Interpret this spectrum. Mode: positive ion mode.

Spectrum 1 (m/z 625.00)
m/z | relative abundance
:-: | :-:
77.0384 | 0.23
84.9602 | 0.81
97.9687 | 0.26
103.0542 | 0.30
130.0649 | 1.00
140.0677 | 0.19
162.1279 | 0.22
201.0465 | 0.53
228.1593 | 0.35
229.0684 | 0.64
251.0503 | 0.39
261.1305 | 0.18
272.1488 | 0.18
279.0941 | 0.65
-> Likely inorganic or metal-containing ion. A better scan would help confirm this. Observed at 159 s.

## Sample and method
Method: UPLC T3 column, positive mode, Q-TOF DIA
Run type: pooled QC
Title: CoverCrop RootExudates LCMS/MS DIA
